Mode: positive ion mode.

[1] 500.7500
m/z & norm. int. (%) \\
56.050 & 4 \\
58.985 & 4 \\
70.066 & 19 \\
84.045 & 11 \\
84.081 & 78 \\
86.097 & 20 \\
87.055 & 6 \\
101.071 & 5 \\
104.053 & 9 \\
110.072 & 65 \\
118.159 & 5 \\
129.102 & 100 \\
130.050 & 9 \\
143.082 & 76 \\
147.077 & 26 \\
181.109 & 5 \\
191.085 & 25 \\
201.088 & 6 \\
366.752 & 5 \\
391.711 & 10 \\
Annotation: Low-mass fragments fit 147.077 C5H11N2O3+, 143.082 C6H11N2O2+, 130.050 C5H8NO3+, 129.102 C6H13N2O+, 110.072 C5H8N3+, 101.071 C4H9N2O+, 87.055 C3H7N2O+, 86.097 C5H12N+, 84.081 C5H10N+, 84.045 C4H6NO+, 70.066 C4H8N+. Retention 101 s.

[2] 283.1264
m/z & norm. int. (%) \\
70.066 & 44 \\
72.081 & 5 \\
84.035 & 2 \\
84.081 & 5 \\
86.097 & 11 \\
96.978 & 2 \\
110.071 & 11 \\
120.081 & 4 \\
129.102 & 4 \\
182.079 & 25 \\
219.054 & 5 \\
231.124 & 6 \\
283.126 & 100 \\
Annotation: Low-mass fragments fit 120.081 C8H10N+, 110.071 C5H8N3+, 86.097 C5H12N+, 84.081 C5H10N+, 72.081 C4H10N+, 70.066 C4H8N+. Retention 136 s.

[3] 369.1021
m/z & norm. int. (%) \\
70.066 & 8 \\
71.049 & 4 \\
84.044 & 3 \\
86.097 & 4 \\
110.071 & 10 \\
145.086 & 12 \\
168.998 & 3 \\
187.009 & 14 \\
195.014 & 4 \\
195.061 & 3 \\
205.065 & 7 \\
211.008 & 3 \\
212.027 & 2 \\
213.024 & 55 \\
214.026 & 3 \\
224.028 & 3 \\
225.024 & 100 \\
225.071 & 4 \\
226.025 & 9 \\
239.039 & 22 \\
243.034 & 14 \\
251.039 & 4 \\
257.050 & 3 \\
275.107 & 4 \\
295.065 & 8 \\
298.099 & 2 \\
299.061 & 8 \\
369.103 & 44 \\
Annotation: Low-mass fragments fit 145.086 C7H13O3+, 110.071 C5H8N3+, 70.066 C4H8N+. Ranked ion formulas (unconfirmed): C18H17N4O3S+ (94% of fragment height). Retention 129 s.

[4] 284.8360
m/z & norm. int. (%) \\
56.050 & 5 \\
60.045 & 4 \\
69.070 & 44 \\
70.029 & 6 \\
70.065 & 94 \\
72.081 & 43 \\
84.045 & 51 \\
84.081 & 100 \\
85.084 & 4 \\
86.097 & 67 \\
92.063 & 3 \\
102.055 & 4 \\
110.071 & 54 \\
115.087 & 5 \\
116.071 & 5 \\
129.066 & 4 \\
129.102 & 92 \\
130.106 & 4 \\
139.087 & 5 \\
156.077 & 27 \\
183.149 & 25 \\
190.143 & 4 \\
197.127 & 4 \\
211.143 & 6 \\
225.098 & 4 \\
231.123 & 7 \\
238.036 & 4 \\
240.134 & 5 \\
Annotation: Low-mass fragments fit 84.081 C5H10N+, 84.045 C4H6NO+, 72.081 C4H10N+, 70.065 C4H8N+, 70.029 C3H4NO+, 69.070 C5H9+, 56.050 C3H6N+. Retention 76 s.

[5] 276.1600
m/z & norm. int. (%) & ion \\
60.045 & 9 & C2H6NO+ \\
70.066 & 29 & C4H8N+ \\
72.081 & 3 &  \\
84.045 & 79 & C4H6NO+ \\
84.081 & 100 & C5H10N+ \\
85.048 & 8 &  \\
86.097 & 33 & C5H12N+ \\
90.055 & 3 &  \\
95.061 & 3 &  \\
101.107 & 4 &  \\
102.055 & 4 &  \\
110.071 & 55 &  \\
111.075 & 8 &  \\
113.060 & 3 &  \\
113.071 & 4 &  \\
120.081 & 3 &  \\
127.087 & 4 &  \\
129.102 & 30 &  \\
130.050 & 4 & C5H8NO3+ \\
130.086 & 13 & C6H12NO2+ \\
136.076 & 3 &  \\
141.066 & 4 &  \\
147.113 & 7 &  \\
156.077 & 3 &  \\
166.061 & 3 &  \\
213.125 & 4 &  \\
227.115 & 17 &  \\
259.129 & 10 &  \\
Annotation: Best ion formula, uncertain: C16H22NO3+. (p = 0.79). Retention 46 s.

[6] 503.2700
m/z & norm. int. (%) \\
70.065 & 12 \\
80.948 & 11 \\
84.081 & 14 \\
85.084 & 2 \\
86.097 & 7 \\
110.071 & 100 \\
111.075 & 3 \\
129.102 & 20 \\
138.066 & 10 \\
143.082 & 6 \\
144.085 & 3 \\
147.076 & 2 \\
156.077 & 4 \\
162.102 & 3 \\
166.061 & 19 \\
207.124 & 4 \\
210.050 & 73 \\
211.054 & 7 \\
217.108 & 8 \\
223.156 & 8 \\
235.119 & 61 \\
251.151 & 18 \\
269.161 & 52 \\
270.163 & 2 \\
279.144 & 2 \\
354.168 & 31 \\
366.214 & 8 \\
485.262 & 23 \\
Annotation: Low-mass fragments fit 138.066 C6H8N3O+, 129.102 C6H13N2O+, 110.071 C5H8N3+, 86.097 C5H12N+, 84.081 C5H10N+, 70.065 C4H8N+. Retention 41 s.

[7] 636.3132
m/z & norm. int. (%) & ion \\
76.973 & 3 &  \\
84.081 & 4 & C5H10N+ \\
86.097 & 11 & C5H12N+ \\
95.073 & 3 &  \\
110.071 & 100 & C5H8N3+ \\
129.102 & 5 & C6H13N2O+ \\
181.108 & 3 &  \\
209.104 & 5 & C9H13N4O2+ \\
355.169 & 3 &  \\
360.402 & 3 &  \\
379.926 & 4 &  \\
391.210 & 6 & C18H27N6O4+ \\
407.486 & 3 &  \\
419.205 & 12 & C19H27N6O5+ \\
490.241 & 3 &  \\
577.140 & 3 &  \\
Annotation: C27H42N9O9+; most likely C27H41N9O9 as [M+H]+. No structure assigned. (p = 0.81). Retention 107 s.

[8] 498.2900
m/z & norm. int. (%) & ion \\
70.065 & 3 & C4H8N+ \\
84.081 & 6 & C5H10N+ \\
86.097 & 3 & C5H12N+ \\
106.145 & 3 &  \\
129.887 & 3 &  \\
202.795 & 3 &  \\
235.892 & 3 &  \\
397.242 & 32 & C17H34N4NaO5+ \\
398.243 & 5 &  \\
410.240 & 5 & C19H32N5O5+ \\
413.794 & 3 &  \\
449.222 & 10 &  \\
454.265 & 33 &  \\
498.290 & 100 & precursor \\
Annotation: Best ion formula, uncertain: C21H41N5NaO7+. (p = 0.70). Retention 75 s.

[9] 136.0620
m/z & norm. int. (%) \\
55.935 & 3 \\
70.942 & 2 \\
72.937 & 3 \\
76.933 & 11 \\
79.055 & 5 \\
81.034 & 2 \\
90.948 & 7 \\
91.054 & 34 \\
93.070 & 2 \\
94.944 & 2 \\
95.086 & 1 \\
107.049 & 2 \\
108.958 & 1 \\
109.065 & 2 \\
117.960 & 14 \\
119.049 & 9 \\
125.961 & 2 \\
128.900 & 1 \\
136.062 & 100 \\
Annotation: Ion formula C5H6N5+; adduct and structure open. This scan alone may not settle the call. Retention 103 s.

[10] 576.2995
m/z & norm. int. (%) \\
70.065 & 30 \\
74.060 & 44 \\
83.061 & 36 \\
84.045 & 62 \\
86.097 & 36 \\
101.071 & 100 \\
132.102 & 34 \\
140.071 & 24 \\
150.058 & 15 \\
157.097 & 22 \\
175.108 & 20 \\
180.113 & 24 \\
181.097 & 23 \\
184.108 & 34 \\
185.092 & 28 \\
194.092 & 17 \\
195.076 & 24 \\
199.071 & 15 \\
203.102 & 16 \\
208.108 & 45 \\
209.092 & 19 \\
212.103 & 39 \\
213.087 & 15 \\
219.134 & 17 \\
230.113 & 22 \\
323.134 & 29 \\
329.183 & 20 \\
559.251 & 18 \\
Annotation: Low-mass fragments fit 157.097 C7H13N2O2+, 140.071 C7H10NO2+, 132.102 C6H14NO2+, 101.071 C4H9N2O+, 86.097 C5H12N+, 84.045 C4H6NO+, 83.061 C4H7N2+, 74.060 C3H8NO+, 70.065 C4H8N+. Retention 92 s.

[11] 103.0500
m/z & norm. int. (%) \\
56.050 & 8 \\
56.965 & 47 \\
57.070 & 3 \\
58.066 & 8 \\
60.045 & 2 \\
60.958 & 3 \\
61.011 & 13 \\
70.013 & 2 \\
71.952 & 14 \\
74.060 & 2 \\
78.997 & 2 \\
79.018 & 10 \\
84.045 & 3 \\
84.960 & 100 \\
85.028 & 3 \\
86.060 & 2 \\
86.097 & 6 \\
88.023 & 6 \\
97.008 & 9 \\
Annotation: Best ion formula, uncertain: C3H7N2O2+. Some main peaks are unassigned, so the spectrum may be mixed. Retention 72 s.

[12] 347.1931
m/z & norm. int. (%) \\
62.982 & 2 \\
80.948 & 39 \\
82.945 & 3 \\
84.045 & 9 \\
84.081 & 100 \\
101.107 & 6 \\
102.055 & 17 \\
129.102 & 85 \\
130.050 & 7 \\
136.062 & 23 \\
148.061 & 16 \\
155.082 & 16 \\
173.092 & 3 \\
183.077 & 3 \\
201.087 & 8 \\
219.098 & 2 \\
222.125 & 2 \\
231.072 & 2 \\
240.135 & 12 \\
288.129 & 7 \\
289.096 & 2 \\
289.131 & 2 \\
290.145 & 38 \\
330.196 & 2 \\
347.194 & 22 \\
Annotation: Low-mass fragments fit 155.082 C7H11N2O2+, 148.061 C5H10NO4+, 136.062 C5H6N5+, 130.050 C5H8NO3+, 129.102 C6H13N2O+, 102.055 C4H8NO2+, 101.107 C5H13N2+, 84.081 C5H10N+, 84.045 C4H6NO+. Retention 24 s.

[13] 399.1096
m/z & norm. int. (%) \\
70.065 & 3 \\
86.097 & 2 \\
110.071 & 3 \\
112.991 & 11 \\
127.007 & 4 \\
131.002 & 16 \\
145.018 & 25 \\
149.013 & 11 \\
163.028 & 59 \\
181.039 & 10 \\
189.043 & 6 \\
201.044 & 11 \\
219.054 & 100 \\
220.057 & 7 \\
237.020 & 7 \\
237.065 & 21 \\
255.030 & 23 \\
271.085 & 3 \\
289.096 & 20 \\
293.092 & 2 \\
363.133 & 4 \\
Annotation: Not annotated. Retention 123 s.

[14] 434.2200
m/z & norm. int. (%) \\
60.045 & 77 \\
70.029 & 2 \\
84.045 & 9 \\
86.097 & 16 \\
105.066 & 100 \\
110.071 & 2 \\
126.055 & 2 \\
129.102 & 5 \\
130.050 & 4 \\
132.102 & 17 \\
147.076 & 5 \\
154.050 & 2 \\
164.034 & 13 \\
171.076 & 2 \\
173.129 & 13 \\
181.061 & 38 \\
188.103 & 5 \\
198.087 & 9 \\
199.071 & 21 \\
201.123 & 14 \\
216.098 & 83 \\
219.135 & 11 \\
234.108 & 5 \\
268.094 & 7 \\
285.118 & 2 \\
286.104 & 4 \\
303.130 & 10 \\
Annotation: Low-mass fragments fit 173.129 C8H17N2O2+, 147.076 C5H11N2O3+, 132.102 C6H14NO2+, 105.066 C3H9N2O2+, 86.097 C5H12N+, 84.045 C4H6NO+, 60.045 C2H6NO+. Retention 67 s.

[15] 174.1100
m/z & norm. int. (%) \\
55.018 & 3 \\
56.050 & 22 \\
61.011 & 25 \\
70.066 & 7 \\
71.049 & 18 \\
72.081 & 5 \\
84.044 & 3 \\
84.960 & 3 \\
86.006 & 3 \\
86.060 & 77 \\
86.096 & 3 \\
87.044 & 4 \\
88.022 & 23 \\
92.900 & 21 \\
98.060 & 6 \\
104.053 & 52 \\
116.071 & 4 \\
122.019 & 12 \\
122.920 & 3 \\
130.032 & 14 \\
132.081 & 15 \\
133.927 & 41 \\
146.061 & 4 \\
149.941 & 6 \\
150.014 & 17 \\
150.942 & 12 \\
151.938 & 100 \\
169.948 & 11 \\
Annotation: Low-mass fragments fit 98.060 C5H8NO+. Retention 109 s.

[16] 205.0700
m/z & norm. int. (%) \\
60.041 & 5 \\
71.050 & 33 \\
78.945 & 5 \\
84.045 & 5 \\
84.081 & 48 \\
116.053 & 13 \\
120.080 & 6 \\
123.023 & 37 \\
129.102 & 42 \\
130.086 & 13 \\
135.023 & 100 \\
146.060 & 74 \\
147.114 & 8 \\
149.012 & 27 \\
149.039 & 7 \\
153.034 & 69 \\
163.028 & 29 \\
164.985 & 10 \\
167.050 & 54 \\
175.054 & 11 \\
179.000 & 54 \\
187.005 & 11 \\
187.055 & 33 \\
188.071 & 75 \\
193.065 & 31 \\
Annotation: Low-mass fragments fit 84.081 C5H10N+, 84.045 C4H6NO+, 71.050 C4H7O+. Retention 135 s.

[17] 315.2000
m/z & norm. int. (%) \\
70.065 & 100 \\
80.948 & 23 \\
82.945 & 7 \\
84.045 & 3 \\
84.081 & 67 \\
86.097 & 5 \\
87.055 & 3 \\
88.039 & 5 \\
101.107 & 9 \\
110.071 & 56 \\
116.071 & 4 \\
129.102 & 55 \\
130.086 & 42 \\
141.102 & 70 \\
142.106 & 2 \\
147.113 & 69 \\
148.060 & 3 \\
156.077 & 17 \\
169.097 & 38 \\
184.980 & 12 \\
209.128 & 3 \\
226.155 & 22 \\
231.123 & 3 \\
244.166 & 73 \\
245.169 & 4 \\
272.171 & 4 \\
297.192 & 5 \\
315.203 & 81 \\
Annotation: Low-mass fragments fit 147.113 C6H15N2O2+, 130.086 C6H12NO2+, 129.102 C6H13N2O+, 110.071 C5H8N3+, 101.107 C5H13N2+, 84.081 C5H10N+, 70.065 C4H8N+. Retention 31 s.

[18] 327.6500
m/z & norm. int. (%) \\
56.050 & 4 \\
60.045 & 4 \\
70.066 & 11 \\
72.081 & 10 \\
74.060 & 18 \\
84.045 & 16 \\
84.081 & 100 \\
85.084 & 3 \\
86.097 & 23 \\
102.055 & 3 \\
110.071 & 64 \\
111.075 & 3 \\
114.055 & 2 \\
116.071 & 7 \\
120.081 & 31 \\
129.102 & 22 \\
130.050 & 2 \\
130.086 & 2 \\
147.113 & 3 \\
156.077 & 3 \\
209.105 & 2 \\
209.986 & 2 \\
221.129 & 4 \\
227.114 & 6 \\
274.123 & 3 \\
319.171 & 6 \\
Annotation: Low-mass fragments fit 120.081 C8H10N+, 116.071 C5H10NO2+, 110.071 C5H8N3+, 86.097 C5H12N+, 84.081 C5H10N+, 84.045 C4H6NO+, 74.060 C3H8NO+, 72.081 C4H10N+, 70.066 C4H8N+. Retention 99 s.

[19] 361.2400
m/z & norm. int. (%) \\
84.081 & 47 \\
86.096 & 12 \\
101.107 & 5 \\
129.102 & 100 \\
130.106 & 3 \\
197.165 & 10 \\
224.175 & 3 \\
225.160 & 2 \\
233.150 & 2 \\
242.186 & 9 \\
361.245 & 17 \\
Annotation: Low-mass fragments fit 129.102 C6H13N2O+, 86.096 C5H12N+, 84.081 C5H10N+. Retention 58 s.

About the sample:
Organism: Escherichia coli
Mass spectrometer: Q Exactive
Preparation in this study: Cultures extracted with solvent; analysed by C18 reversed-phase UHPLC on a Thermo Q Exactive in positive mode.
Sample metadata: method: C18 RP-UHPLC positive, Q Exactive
Study: cheese cultures - Jan 2018
MassIVE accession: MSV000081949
